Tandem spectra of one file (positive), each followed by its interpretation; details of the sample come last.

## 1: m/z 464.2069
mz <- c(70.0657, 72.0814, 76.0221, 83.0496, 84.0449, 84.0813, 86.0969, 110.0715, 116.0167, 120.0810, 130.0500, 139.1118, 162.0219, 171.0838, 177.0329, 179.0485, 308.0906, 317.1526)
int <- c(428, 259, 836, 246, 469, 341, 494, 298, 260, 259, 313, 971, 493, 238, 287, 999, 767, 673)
[M+H]+ of C19H33N3O8S; probably 4-hydroxynonenal glutathione, CCCCCC(O)C(CC=O)SCC(NC(=O)CCC(N)C(=O)O)C(=O)NCC(=O)O or a near isomer. Likely class: Carboxylic acids and derivatives. Eluted at 2.3 min.
Peak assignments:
317.1526 C14H25N2O4S+
308.0906 C10H18N3O6S+
179.0485 C5H11N2O3S+
177.0329 C5H9N2O3S+
171.0838 C9H15OS+
162.0219 C5H8NO3S+
139.1118 C9H15O+
130.0500 C5H8NO3+
120.0810 C8H10N+
116.0167 C4H6NOS+
110.0715 C5H8N3+
86.0969 C5H12N+
84.0813 C5H10N+
84.0449 C4H6NO+
83.0496 C5H7O+
76.0221 C2H6NS+
72.0814 C4H10N+
70.0657 C4H8N+
Structure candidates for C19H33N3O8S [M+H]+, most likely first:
GSHNA, CCCCCC1OC(O)CC1SCC(NC(=O)CCC(N)C(=O)O)C(=O)NCC(=O)O 30%
4-hydroxynonenal glutathione, CCCCCC(O)C(CC=O)SCC(NC(=O)CCC(N)C(=O)O)C(=O)NCC(=O)O 29%
none of these 41%

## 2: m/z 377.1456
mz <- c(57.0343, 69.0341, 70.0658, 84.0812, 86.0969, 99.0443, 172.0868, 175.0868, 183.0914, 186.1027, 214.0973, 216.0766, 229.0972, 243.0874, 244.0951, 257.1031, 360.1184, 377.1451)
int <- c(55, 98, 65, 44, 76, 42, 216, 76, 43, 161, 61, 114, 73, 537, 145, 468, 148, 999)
Likely Riboflavin, Cc1cc2nc3c(=O)[nH]c(=O)nc-3n(CC(O)C(O)C(O)CO)c2cc1C (C17H20N4O6, [M+H]+). Likely class: Pteridines and derivatives. Eluted at 2.3 min.
Peak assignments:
377.1451 C17H21N4O6+ (precursor)
360.1184 C17H18N3O6+ loss of NH3
229.0972 C13H13N2O2+
216.0766 C11H10N3O2+
214.0973 C12H12N3O+
186.1027 C11H12N3+
183.0914 C12H11N2+
175.0868 C10H11N2O+
172.0868 C10H10N3+
99.0443 C5H7O2+
86.0969 C5H12N+
84.0812 C5H10N+
70.0658 C4H8N+
69.0341 C4H5O+
57.0343 C3H5O+
Structure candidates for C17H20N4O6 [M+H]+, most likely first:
Riboflavin, Cc1cc2nc3c(=O)[nH]c(=O)nc-3n(CC(O)C(O)C(O)CO)c2cc1C 74%
Cc1cc2nc(-c3nnco3)c(=O)n(CC(O)C(O)C(O)CO)c2cc1C 11%
Cc1cc(CC(O)C(O)C(O)CO)c2nc3[nH]c(=O)[nH]c(=O)c3nc2c1C 6%
none of these 9%

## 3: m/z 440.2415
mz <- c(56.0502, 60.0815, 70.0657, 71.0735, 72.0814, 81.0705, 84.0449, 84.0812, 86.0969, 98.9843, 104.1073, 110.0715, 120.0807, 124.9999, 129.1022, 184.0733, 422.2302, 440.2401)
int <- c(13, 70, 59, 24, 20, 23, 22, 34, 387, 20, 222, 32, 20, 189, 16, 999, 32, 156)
Tentatively the lipid PC 11:0 (C19H38NO8P, [M+H]+). Eluted at 2.3 min.
Peak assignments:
440.2401 C19H39NO8P+ (precursor)
184.0733 C5H15NO4P+
124.9999 C2H6O4P+
104.1073 C5H14NO+
86.0969 C5H12N+
70.0657 C4H8N+
60.0815 C3H10N+

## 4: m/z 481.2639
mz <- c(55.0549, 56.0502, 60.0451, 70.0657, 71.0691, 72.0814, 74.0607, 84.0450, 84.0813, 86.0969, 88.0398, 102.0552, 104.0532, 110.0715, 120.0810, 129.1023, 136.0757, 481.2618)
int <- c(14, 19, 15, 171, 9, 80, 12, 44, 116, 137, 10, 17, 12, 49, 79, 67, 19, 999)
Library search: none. Tentative formulas, best first: C23H37N4O7+ (94% of fragment height). By mass alone: 120.0810 C8H10N+, 110.0715 C5H8N3+, 102.0552 C4H8NO2+, 88.0398 C3H6NO2+, 86.0969 C5H12N+, 84.0813 C5H10N+, 84.0450 C4H6NO+, 74.0607 C3H8NO+, 72.0814 C4H10N+, 70.0657 C4H8N+, 60.0451 C2H6NO+, 56.0502 C3H6N+, 55.0549 C4H7+. Eluted at 2.3 min.

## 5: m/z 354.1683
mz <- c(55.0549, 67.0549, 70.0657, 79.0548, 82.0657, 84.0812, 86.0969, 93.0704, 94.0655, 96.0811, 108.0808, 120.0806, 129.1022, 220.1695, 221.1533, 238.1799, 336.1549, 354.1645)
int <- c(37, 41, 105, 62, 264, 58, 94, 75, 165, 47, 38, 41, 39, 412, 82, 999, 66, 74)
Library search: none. Formula: undetermined. By mass alone: 94.0655 C6H8N+, 93.0704 C7H9+, 86.0969 C5H12N+, 84.0812 C5H10N+, 82.0657 C5H8N+, 79.0548 C6H7+, 70.0657 C4H8N+. Eluted at 2.3 min.

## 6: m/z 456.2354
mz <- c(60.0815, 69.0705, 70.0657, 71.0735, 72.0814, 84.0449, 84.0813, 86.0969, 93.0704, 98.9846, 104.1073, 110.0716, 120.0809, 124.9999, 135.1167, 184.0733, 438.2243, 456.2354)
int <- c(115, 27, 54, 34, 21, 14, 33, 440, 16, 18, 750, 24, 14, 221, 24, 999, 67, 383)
C19H39NO9P+; most likely C19H38NO9P as [M+H]+. No structure assigned. Likely class: Glycerophospholipids. Eluted at 2.4 min.
Peak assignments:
456.2354 C19H39NO9P+ (precursor)
438.2243 C19H37NO8P+ loss of H2O
184.0733 C5H15NO4P+
124.9999 C2H6O4P+
104.1073 C5H14NO+
86.0969 C5H12N+
70.0657 C4H8N+
60.0815 C3H10N+
Structure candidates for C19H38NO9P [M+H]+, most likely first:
CCOC(=O)CCCCCCCC(=O)OCC(O)COP(=O)([O-])OCC[N+](C)(C)C (in silico) 13%
none of these 87%

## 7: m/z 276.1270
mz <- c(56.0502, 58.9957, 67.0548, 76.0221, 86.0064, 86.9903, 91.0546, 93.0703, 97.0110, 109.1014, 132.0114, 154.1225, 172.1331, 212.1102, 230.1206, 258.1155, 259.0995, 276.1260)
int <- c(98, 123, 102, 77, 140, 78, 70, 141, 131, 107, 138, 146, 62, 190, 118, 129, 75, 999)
[M+H]+ of C12H21NO4S; best candidate, uncertain: 2-(7-carboxyheptyl)-1,3-thiazolidine-4-carboxylic acid, O=C(O)CCCCCCCC1NC(C(=O)O)CS1. Eluted at 2.3 min.
Peak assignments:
276.1260 C12H22NO4S+ (precursor)
259.0995 C12H19O4S+ loss of NH3
258.1155 C12H20NO3S+ loss of H2O
230.1206 C11H20NO2S+ loss of CH2O2
212.1102 C11H18NOS+ loss of CH2O2 + H2O
172.1331 C9H18NO2+
154.1225 C9H16NO+
132.0114 C4H6NO2S+
109.1014 C8H13+
97.0110 C5H5S+
93.0703 C7H9+
91.0546 C7H7+
86.9903 C3H3OS+
86.0064 C3H4NS+
76.0221 C2H6NS+
67.0548 C5H7+
58.9957 C2H3S+
56.0502 C3H6N+
Structure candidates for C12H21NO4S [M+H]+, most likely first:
2-(7-carboxyheptyl)-1,3-thiazolidine-4-carboxylic acid, O=C(O)CCCCCCCC1NC(C(=O)O)CS1 68%
none of these 32%

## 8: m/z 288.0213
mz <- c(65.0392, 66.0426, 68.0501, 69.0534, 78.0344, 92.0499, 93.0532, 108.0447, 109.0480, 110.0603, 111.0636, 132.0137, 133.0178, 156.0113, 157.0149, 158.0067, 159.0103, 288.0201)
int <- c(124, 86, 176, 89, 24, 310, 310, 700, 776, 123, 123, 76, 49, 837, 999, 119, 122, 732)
Tentative composition C10H11ClN3O3S+. A better scan would help confirm this. Eluted at 2.3 min.
Peak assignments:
288.0201 C10H11ClN3O3S+ (precursor)
159.0103 C4H5N3O2S+•
156.0113 C6H6NO2S+
110.0603 C6H8NO+
108.0447 C6H6NO+
92.0499 C6H6N+
68.0501 C4H6N+
65.0392 C5H5+

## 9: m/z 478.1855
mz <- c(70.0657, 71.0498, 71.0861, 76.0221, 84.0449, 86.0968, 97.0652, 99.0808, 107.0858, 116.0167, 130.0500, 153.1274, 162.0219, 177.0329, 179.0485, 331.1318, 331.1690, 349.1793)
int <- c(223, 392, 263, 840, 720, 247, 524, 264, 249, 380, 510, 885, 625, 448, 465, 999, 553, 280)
Tentative composition C19H32N3O9S+. Eluted at 2.4 min.
Peak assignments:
349.1793 C15H29N2O5S+
331.1690 C15H27N2O4S+
331.1318 C14H23N2O5S+
179.0485 C5H11N2O3S+
177.0329 C5H9N2O3S+
162.0219 C5H8NO3S+
153.1274 C10H17O+
130.0500 C5H8NO3+
116.0167 C4H6NOS+
107.0858 C8H11+
99.0808 C6H11O+
97.0652 C6H9O+
86.0968 C5H12N+
84.0449 C4H6NO+
76.0221 C2H6NS+
71.0861 C5H11+
71.0498 C4H7O+
70.0657 C4H8N+
Structure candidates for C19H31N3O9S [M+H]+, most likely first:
NC(CCC(=O)NC(CSC1CC(=O)OC1CCCCCO)C(=O)NCC(=O)O)C(=O)O (in silico) 7%
CCCCCC(=O)C(CC(=O)O)SCC(NC(=O)CCC(N)C(=O)O)C(=O)NCC(=O)O (in silico) 5%
none of these 88%

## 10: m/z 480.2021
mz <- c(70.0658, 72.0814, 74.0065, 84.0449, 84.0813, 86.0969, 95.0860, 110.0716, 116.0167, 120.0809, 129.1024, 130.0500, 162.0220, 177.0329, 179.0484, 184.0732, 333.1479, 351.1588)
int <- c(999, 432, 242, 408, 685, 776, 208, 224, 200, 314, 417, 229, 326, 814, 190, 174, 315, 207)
Tentative composition C19H34N3O9S+. A better scan would help confirm this. Eluted at 2.3 min.
Peak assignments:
351.1588 C14H27N2O6S+
333.1479 C14H25N2O5S+
184.0732 C9H12O4+•
179.0484 C5H11N2O3S+
177.0329 C5H9N2O3S+
162.0220 C5H8NO3S+
130.0500 C5H8NO3+
129.1024 C6H13N2O+
120.0809 C8H10N+
116.0167 C4H6NOS+
110.0716 C5H8N3+
95.0860 C7H11+
86.0969 C5H12N+
84.0813 C5H10N+
84.0449 C4H6NO+
74.0065 C2H4NS+
72.0814 C4H10N+
70.0658 C4H8N+

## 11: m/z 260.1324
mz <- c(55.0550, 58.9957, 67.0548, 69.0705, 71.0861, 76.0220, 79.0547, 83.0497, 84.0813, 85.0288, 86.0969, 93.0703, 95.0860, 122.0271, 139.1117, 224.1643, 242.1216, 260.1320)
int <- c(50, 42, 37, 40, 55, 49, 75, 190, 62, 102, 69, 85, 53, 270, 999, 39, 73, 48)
C12H22NO3S+; most likely C12H21NO3S as [M+H]+. No structure assigned. Eluted at 2.3 min.
Peak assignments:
260.1320 C12H22NO3S+ (precursor)
242.1216 C12H20NO2S+ loss of H2O
139.1117 C9H15O+
122.0271 C3H8NO2S+
95.0860 C7H11+
93.0703 C7H9+
86.0969 C5H12N+
85.0288 C4H5O2+
84.0813 C5H10N+
83.0497 C5H7O+
79.0547 C6H7+
76.0220 C2H6NS+
71.0861 C5H11+
69.0705 C5H9+
58.9957 C2H3S+
55.0550 C4H7+

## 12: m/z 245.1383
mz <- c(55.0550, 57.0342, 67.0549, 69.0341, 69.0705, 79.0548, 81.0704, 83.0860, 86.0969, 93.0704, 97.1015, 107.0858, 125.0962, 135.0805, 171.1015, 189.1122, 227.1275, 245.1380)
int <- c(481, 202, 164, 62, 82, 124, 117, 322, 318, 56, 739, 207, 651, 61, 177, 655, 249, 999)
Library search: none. Formula: undetermined. Mass differences fit C6H10O5 to 83.0860. By mass alone: 107.0858 C8H11+, 97.1015 C7H13+, 93.0704 C7H9+, 86.0969 C5H12N+, 83.0860 C6H11+, 81.0704 C6H9+, 79.0548 C6H7+, 69.0705 C5H9+, 69.0341 C4H5O+, 67.0549 C5H7+, 57.0342 C3H5O+, 55.0550 C4H7+. Eluted at 2.3 min.

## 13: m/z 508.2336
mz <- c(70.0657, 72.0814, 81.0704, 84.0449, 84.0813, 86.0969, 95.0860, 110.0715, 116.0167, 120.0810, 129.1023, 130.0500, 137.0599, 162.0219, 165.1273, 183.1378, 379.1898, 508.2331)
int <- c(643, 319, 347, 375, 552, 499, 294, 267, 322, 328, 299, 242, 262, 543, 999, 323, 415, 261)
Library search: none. Formula: undetermined. By mass alone: 130.0500 C5H8NO3+, 120.0810 C8H10N+, 110.0715 C5H8N3+, 95.0860 C7H11+, 86.0969 C5H12N+, 84.0813 C5H10N+, 84.0449 C4H6NO+, 81.0704 C6H9+, 72.0814 C4H10N+, 70.0657 C4H8N+. Eluted at 2.3 min.

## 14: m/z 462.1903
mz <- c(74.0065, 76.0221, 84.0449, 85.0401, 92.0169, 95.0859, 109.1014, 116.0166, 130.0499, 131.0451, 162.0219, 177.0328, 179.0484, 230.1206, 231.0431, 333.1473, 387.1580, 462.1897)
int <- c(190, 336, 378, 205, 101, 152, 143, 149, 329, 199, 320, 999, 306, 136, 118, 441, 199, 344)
C19H32N3O8S+; most likely C19H31N3O8S as [M+H]+. No structure assigned. Likely class: Carboxylic acids and derivatives. Eluted at 2.4 min.
Peak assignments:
462.1897 C19H32N3O8S+ (precursor)
387.1580 C17H27N2O6S+ loss of C2H5NO2
333.1473 C14H25N2O5S+
230.1206 C11H20NO2S+
179.0484 C5H11N2O3S+
177.0328 C5H9N2O3S+
162.0219 C5H8NO3S+
131.0451 C4H7N2O3+
130.0499 C5H8NO3+
116.0166 C4H6NOS+
109.1014 C8H13+
95.0859 C7H11+
92.0169 C2H6NOS+
85.0401 C3H5N2O+
84.0449 C4H6NO+
76.0221 C2H6NS+
74.0065 C2H4NS+
Structure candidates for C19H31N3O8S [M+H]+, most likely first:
CCCCCC1OC(=O)CC1SCC(NC(=O)CCC(N)C(=O)O)C(=O)NCC(=O)O (in silico) 8%
CCCCC=CC(CC(=O)O)SCC(NC(=O)CCC(N)C(=O)O)C(=O)NCC(=O)O (in silico) 3%
none of these 89%

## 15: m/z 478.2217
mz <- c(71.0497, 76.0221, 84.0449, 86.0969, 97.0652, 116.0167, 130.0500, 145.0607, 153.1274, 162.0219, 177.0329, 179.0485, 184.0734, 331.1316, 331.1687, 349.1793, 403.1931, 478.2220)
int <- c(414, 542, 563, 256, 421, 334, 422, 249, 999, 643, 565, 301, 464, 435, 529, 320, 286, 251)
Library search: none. Formula: undetermined. Mass differences fit C2H5NO2 to 403.1931. By mass alone: 145.0607 C5H9N2O3+, 130.0500 C5H8NO3+, 97.0652 C6H9O+, 86.0969 C5H12N+, 84.0449 C4H6NO+, 71.0497 C4H7O+. Eluted at 2.4 min.

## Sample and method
Sample origin: Golden Syrian hamster
Mass spectrometer: Q Exactive Plus
Study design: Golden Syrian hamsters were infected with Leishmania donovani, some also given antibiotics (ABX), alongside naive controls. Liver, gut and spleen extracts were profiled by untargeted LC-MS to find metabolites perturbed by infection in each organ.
Treatment: antibiotics
Method: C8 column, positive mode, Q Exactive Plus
Health: infected with Leishmania donovani
Material: liver
Data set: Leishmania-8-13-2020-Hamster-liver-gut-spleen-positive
